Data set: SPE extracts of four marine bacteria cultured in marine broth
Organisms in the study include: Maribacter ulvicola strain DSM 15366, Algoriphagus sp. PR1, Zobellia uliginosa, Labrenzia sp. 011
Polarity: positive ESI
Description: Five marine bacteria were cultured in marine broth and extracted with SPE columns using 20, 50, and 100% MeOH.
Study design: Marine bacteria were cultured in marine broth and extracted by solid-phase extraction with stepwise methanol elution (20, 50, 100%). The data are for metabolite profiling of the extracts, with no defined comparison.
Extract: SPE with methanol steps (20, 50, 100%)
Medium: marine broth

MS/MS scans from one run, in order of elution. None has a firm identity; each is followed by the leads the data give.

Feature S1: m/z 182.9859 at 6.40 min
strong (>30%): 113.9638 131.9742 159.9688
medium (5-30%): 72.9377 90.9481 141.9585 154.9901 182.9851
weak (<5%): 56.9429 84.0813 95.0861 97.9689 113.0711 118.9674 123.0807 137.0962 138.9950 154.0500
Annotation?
Reads as inorganic or metal-containing ion.

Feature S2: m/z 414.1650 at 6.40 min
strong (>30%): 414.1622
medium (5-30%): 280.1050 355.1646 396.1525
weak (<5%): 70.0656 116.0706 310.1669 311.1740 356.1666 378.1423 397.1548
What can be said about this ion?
By mass alone: 70.0656 C4H8N+. Tentative formulas, best first: C17H30NNaO7P+ (score 0.42, explains 92%).

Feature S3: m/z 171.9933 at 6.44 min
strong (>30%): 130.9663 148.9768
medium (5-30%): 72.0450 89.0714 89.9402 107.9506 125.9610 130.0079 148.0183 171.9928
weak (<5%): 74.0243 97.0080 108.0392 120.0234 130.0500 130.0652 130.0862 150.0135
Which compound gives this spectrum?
Reads as inorganic or metal-containing ion.

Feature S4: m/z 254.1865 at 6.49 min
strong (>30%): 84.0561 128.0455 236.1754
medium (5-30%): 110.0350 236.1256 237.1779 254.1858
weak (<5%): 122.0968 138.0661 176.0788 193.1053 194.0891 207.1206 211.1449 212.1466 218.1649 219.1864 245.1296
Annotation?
C13H24N3O2+; most likely C13H23N3O2 as [M+H]+. No structure assigned.
Peak assignments: 84.0561 C3H6N3+; 110.0350 C4H4N3O+; 128.0455 C4H6N3O2+; 236.1754 C13H22N3O+ loss of H2O; 254.1858 precursor

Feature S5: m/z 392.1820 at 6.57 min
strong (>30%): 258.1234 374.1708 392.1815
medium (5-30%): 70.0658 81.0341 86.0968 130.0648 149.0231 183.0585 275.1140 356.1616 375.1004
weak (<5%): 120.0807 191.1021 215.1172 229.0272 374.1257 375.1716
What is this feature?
Ion formula probably C19H26N3O6+.
Peak assignments: 70.0658 C4H8N+; 81.0341 C5H5O+; 86.0968 C5H12N+; 120.0807 C8H10N+; 130.0648 C9H8N+; 149.0231 C8H5O3+; 191.1021 C7H15N2O4+; 215.1172 C13H15N2O+; 258.1234 C14H16N3O2+; 356.1616 C19H22N3O4+ loss of 2 H2O; 374.1708 C19H24N3O5+ loss of H2O; 392.1815 precursor

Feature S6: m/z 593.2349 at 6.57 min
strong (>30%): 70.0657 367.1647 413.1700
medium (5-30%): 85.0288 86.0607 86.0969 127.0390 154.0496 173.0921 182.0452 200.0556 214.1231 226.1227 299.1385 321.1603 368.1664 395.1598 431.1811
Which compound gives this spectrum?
Neutral losses: C6H10O5 to 431.1811, C6H12O6 to 413.1700. By mass alone: 173.0921 C7H13N2O3+, 127.0390 C6H7O3+, 86.0969 C5H12N+, 86.0607 C4H8NO+, 85.0288 C4H5O2+, 70.0657 C4H8N+. Commonly read as 86.0969 (leucine or isoleucine immonium), 70.0657 (proline immonium), though other structures fit. Tentative formulas, best first: C28H37N2O12+ (score 0.16, explains 100%).

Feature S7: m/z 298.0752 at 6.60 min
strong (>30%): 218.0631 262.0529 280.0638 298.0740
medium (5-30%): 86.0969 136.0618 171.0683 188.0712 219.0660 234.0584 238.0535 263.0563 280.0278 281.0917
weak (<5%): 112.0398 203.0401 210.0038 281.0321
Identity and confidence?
Ion formula probably C13H16NO5S+.
Peak assignments: 86.0969 C5H12N+; 188.0712 C11H10NO2+; 218.0631 C12H12NOS+ loss of CH4O4; 234.0584 C12H12NO2S+ loss of CH2O2 + H2O; 238.0535 C11H12NO3S+ loss of C2H4O2; 262.0529 C13H12NO3S+ loss of 2 H2O; 280.0638 C13H14NO4S+ loss of H2O; 298.0740 precursor

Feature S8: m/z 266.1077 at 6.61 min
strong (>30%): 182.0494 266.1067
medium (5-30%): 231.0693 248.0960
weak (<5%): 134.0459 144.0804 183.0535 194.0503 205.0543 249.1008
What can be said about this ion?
[M+H]+ of C11H15N5OS, probably CSc1nc(NCC=C(C)CO)c2[nH]cnc2n1. Class: Imidazopyrimidines.
Peak assignments: 182.0494 C6H8N5S+ (piece *Nc1nc(SC)nc2nc[nH]c12); 231.0693 C11H11N4S+ loss of H2O + NH3; 248.0960 C11H14N5S+ loss of H2O; 266.1067 precursor
Structure candidates for C11H15N5OS [M+H]+, most likely first: CSc1nc(NCC=C(C)CO)c2[nH]cnc2n1 (0.80); not listed (0.20)

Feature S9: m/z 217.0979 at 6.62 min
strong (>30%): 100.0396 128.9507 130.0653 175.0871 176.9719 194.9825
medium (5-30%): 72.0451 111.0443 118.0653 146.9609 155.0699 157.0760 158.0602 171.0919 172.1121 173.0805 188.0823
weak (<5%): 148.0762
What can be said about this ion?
Neutral losses: C2H2O to 175.0871, CH2O2 to 171.0919, C2H4O2 to 157.0760. By mass alone: 171.0919 C11H11N2+, 157.0760 C10H9N2+, 130.0653 C9H8N+, 118.0653 C8H8N+, 111.0443 C6H7O2+, 72.0451 C3H6NO+. Commonly read as 130.0653 (indole methylene), though other structures fit.

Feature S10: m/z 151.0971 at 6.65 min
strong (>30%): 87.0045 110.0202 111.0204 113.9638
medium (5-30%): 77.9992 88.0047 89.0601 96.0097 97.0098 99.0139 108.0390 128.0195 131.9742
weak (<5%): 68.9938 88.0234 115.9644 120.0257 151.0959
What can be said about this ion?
Ion formula probably C6H15O4+. Much of the strong signal is not assigned to this ion.

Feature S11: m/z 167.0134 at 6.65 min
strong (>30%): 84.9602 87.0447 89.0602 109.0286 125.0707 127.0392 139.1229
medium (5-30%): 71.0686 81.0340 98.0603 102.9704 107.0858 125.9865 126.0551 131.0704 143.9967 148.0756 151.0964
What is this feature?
Not annotated.

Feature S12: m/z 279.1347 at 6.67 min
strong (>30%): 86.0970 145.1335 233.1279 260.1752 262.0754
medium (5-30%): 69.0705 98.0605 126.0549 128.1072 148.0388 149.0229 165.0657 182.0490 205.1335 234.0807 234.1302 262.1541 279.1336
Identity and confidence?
Neutral losses: C2H2O3 to 205.1335. By mass alone: 128.1072 C7H14NO+, 98.0605 C5H8NO+, 86.0970 C5H12N+, 69.0705 C5H9+. Commonly read as 86.0970 (leucine or isoleucine immonium), though other structures fit.

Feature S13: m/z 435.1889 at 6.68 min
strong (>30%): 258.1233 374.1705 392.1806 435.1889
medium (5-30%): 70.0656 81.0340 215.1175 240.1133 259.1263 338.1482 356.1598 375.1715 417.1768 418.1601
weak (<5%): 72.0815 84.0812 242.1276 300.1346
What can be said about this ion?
Neutral losses: H2O to 417.1768. By mass alone: 81.0340 C5H5O+, 70.0656 C4H8N+. Tentative formulas, best first: C20H27N4O7+ (score 0.38, explains 93%).

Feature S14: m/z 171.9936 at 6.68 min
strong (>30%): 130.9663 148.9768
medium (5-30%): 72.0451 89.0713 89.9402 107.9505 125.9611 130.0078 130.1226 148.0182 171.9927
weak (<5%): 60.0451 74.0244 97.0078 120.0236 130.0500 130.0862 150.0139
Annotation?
Reads as inorganic or metal-containing ion.

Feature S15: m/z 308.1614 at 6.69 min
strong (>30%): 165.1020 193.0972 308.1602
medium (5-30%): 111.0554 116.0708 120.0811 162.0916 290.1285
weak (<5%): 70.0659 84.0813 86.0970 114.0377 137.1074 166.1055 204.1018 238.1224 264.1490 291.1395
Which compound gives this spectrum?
Ion formula probably C15H22N3O4+. Another ion of the same compound would help confirm this.
Peak assignments: 70.0659 C4H8N+; 111.0554 C5H7N2O+; 116.0708 C5H10NO2+; 120.0811 C8H10N+; 137.1074 C8H13N2+; 162.0916 C10H12NO+; 165.1020 C9H13N2O+; 193.0972 C10H13N2O2+; 204.1018 C12H14NO2+; 308.1602 precursor
